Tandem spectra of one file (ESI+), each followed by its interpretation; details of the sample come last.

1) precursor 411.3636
81.071 7 C6H9+
83.088 3
95.085 4 C7H11+
97.067 5 C6H9O+
97.103 5 C7H13+
107.086 6 C8H11+
109.102 7 C8H13+
121.102 8 C9H13+
123.118 3 C9H15+
133.102 4 C10H13+
135.118 10 C10H15+
137.134 4 C10H17+
145.100 4 C11H13+
147.115 4 C11H15+
149.097 6 C10H13O+
149.135 5 C11H17+
151.076 16
151.148 4 C11H19+
156.137 5
157.103 4 C12H13+
159.117 3 C12H15+
161.096 9 C11H13O+
161.135 4 C12H17+
163.112 5 C11H15O+
163.148 11 C12H19+
171.118 3 C13H15+
175.111 11 C12H15O+
176.114 3
177.163 4 C13H21+
189.129 4 C13H17O+
199.149 4 C15H19+
275.275 10 C20H35+
393.352 3 C29H45+ loss of H2O
408.421 12
409.424 7
411.364 100 C29H47O+ precursor
ID: Tentative composition C29H47O+. (p = 0.72). It comes off at 632 s.

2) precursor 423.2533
95.087 5 C7H11+
106.990 5 C2H4O3P+
123.120 4
134.985 10 C3H4O4P+
152.996 51 C3H6O5P+
162.979 38 C4H4O5P+
180.990 100 C4H6O6P+
199.001 18
237.051 6 C8H14O6P+
421.222 4
ID: Tentatively dibutyl 2-dibutoxyphosphorylbutanedioate, CCCCOC(=O)CC(C(=O)OCCCC)P(=O)(OCCCC)OCCCC (C20H39O7P, [M+H]+). A better scan would help confirm this. (p = 0.55). It comes off at 634 s.
Possible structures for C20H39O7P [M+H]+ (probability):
dibutyl 2-dibutoxyphosphorylbutanedioate, CCCCOC(=O)CC(C(=O)OCCCC)P(=O)(OCCCC)OCCCC, p=55%
not listed, p=45%

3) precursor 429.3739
109.103 2
135.081 3
136.089 3
137.098 5 C9H13O+
149.096 8 C10H13O+
151.076 2
159.116 2
163.112 13 C11H15O+
164.083 14
164.115 2
165.091 100 C10H13O2+
166.095 9
173.133 3
175.111 3
177.091 14 C11H13O2+
177.127 2
178.097 2
179.108 3
187.113 2
189.127 2
191.107 12 C12H15O2+
192.110 2
193.123 2
201.128 5 C14H17O+
203.110 3
205.122 16 C13H17O2+
206.126 3
219.138 6 C14H19O2+
233.154 5 C15H21O2+
247.170 3
261.185 2
275.199 3
289.219 2
303.234 2
411.366 2
429.376 17 C29H49O2+ precursor
ID: C29H49O2+; most likely C29H48O2 as [M+H]+. No structure assigned. Class: Prenol lipids. (p = 0.74). It comes off at 635 s.
Possible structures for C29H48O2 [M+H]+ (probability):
C=C(C)CCCC(C)CCCC(C)CCCC1(C)CCc2c(C)c(O)c(C)c(C)c2O1, p=30%
C=C(C)C(CCC(C)CCCC(C)C)CCC1(C)CCc2c(C)c(O)c(C)c(C)c2O1, p=3%
not listed, p=67%

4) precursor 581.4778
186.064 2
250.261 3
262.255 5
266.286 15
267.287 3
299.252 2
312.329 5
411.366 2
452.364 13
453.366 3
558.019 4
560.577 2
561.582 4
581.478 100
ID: Tentative composition C33H66NaO6+. This ion alone may not settle the call. It comes off at 639 s.

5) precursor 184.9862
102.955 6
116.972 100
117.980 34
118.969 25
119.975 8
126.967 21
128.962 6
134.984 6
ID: Likely inorganic or metal-containing ion. (p = 0.80). It comes off at 649 s.

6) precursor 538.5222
224.235 1
236.238 10 C16H30N+
237.240 2
252.269 12 C17H34N+
253.273 2
254.248 1
256.264 2
264.269 100 C18H34N+
265.272 19
266.276 2
282.280 17 C18H36NO+
283.284 3
381.799 1
490.500 1
502.498 1
520.512 5 C34H66NO2+ loss of H2O
521.513 1
ID: Probably Cer 34:1;O2, C34H67NO3, as [M+H]+. (p = 0.77). It comes off at 650 s.

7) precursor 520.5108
95.085 2
109.104 2
225.242 2
236.238 8 C16H30N+
237.241 2
252.270 15 C17H34N+
253.271 2
254.246 2
256.264 4 C16H34NO+
264.269 100 C18H34N+
265.272 21
266.276 2
282.280 14 C18H36NO+
283.281 4
284.291 2
502.489 3
506.531 3
517.377 3
520.514 5 C34H66NO2+ precursor
ID: Probably Cer 34:1;O2, C34H67NO3, as [M+H-H2O]+. (p = 0.71). It comes off at 650 s.

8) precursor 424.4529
88.076 1 C4H10NO+
134.984 1
152.996 2
162.980 1
165.090 1
172.170 3 C10H22NO+
180.990 3
199.000 1
200.201 10 C12H26NO+
201.207 2
203.107 1
228.232 3 C14H30NO+
256.265 3 C16H34NO+
284.295 1 C18H38NO+
422.435 1
424.453 100 C28H58NO+ precursor
ID: C28H58NO+; most likely C28H57NO as [M+H]+. No structure assigned. Class: Fatty Acyls. A better scan would help confirm this. (p = 0.91). It comes off at 653 s.
Possible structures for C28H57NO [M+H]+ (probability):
N-hexadecyldodecanamide, CCCCCCCCCCCCCCCCNC(=O)CCCCCCCCCCC, p=41%
N-dodecylhexadecanamide, CCCCCCCCCCCCCCCC(=O)NCCCCCCCCCCCC, p=13%
N-octadecyldecanamide, CCCCCCCCCCCCCCCCCCNC(=O)CCCCCCCCC, p=7%
N-octylicosanamide, CCCCCCCCCCCCCCCCCCCC(=O)NCCCCCCCC, p=4%
N-tetradecyltetradecanamide, CCCCCCCCCCCCCCNC(=O)CCCCCCCCCCCCC, p=3%
not listed, p=32%

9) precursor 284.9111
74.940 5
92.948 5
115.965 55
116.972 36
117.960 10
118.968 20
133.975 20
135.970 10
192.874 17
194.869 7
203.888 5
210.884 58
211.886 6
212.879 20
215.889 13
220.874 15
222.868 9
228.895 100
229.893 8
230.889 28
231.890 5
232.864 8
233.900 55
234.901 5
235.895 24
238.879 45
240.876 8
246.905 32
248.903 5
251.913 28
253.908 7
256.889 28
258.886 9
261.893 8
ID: Likely inorganic or metal-containing ion. (p = 0.80). It comes off at 656 s.

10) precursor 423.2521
123.082 13 C8H11O+
134.985 12 C3H4O4P+
152.995 50 C3H6O5P+
162.979 33 C4H4O5P+
165.092 5 C10H13O2+
172.168 7
180.990 100 C4H6O6P+
181.993 6
198.998 18
200.201 7
237.056 8
421.209 5
ID: Tentatively dibutyl 2-dibutoxyphosphorylbutanedioate, CCCCOC(=O)CC(C(=O)OCCCC)P(=O)(OCCCC)OCCCC (C20H39O7P, [M+H]+). A better scan would help confirm this. (p = 0.58). It comes off at 659 s.
Possible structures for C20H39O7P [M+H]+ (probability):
dibutyl 2-dibutoxyphosphorylbutanedioate, CCCCOC(=O)CC(C(=O)OCCCC)P(=O)(OCCCC)OCCCC, p=58%
not listed, p=42%

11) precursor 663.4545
157.104 5
233.177 6
331.213 5
342.217 6
351.227 9
380.244 6
383.141 9 C22H24O4P+
389.255 7
438.289 8
438.793 5
439.205 27 C26H32O4P+
440.209 9
447.288 7
467.818 8
495.147 5
495.266 100 C30H40O4P+
496.269 37
496.334 8
497.272 6
497.338 5
504.325 5
505.343 5 C30H50O4P+
525.347 6 C33H50O3P+
551.328 83 C34H48O4P+
552.333 28
553.339 4 C34H50O4P+
554.375 5
607.395 58 C38H56O4P+ loss of C4H8
608.403 20
609.412 5 C38H58O4P+ loss of C4H6
621.424 7
622.414 4
661.539 78
663.460 38 C42H64O4P+ precursor
ID: Tentatively Tris(2,4-di-tert-butylphenyl)phosphate, CC(C)(C)c1ccc(OP(=O)(Oc2ccc(C(C)(C)C)cc2C(C)(C)C)Oc2ccc(C(C)(C)C)cc2C(C)(C)C)c(C(C)(C)C)c1 or a related isomer (C42H63O4P, [M+H]+). Class: Organic phosphoric acids and derivatives. (p = 0.66). It comes off at 680 s.
Possible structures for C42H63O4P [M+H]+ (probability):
Tris(2,4-di-tert-butylphenyl)phosphate, CC(C)(C)c1ccc(OP(=O)(Oc2ccc(C(C)(C)C)cc2C(C)(C)C)Oc2ccc(C(C)(C)C)cc2C(C)(C)C)c(C(C)(C)C)c1, p=45%
tris(3,5-ditert-butylphenyl) phosphate, CC(C)(C)c1cc(OP(=O)(Oc2cc(C(C)(C)C)cc(C(C)(C)C)c2)Oc2cc(C(C)(C)C)cc(C(C)(C)C)c2)cc(C(C)(C)C)c1, p=10%
tris(3,4-ditert-butylphenyl) phosphate, CC(C)(C)c1ccc(OP(=O)(Oc2ccc(C(C)(C)C)c(C(C)(C)C)c2)Oc2ccc(C(C)(C)C)c(C(C)(C)C)c2)cc1C(C)(C)C, p=7%
tris(2,5-ditert-butylphenyl) phosphate, CC(C)(C)c1ccc(C(C)(C)C)c(OP(=O)(Oc2cc(C(C)(C)C)ccc2C(C)(C)C)Oc2cc(C(C)(C)C)ccc2C(C)(C)C)c1, p=5%
not listed, p=33%

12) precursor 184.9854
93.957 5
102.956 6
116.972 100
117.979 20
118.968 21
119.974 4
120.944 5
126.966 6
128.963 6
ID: Likely inorganic or metal-containing ion. (p = 0.80). It comes off at 693 s.

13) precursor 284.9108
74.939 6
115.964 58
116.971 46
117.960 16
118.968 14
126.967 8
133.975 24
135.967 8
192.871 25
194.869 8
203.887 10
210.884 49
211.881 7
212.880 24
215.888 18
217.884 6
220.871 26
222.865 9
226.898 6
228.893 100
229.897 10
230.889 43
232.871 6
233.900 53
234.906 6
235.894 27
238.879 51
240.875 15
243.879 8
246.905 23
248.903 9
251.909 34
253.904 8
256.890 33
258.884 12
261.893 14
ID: Likely inorganic or metal-containing ion. (p = 0.80). It comes off at 722 s.

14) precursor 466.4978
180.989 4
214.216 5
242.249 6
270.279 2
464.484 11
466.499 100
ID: Tentative composition C31H64NO+. A better scan would help confirm this. It comes off at 722 s.

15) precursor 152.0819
83.062 24 C4H7N2+ loss of C3H3NO
84.045 8 C4H6NO+ loss of C3H4N2
92.049 9 C6H6N+ loss of CH4N2O
96.083 19 C6H10N+ loss of CN2O
97.075 9 C5H9N2+ loss of C2HNO
106.066 21
107.075 9
109.076 47 C6H9N2+ loss of HNCO
110.072 100 C5H8N3+ loss of C2H2O
111.074 11
122.084 18
123.092 22
124.087 57 C6H10N3+ loss of CO
125.108 21
133.075 8
134.071 12 C7H8N3+ loss of H2O
135.091 30
136.098 19
150.092 17
ID: C7H10N3O+; most likely C7H9N3O as [M+H]+. No structure assigned. (p = 0.89). It comes off at 728 s.
Possible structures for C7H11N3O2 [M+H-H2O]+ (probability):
1-Methyl-L-histidine, Cn1cnc(CC(N)C(=O)O)c1, p=17%
not listed, p=83%

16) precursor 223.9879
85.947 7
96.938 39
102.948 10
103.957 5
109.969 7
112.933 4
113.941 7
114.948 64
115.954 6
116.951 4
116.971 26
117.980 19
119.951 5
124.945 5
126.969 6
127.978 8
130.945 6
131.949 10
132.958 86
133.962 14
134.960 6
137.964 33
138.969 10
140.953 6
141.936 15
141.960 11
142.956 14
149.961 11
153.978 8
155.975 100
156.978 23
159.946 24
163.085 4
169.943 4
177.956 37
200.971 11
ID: Likely inorganic or metal-containing ion. (p = 0.80). It comes off at 729 s.

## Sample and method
Organism: Homo sapiens
Mass spectrometer: maXis
Preparation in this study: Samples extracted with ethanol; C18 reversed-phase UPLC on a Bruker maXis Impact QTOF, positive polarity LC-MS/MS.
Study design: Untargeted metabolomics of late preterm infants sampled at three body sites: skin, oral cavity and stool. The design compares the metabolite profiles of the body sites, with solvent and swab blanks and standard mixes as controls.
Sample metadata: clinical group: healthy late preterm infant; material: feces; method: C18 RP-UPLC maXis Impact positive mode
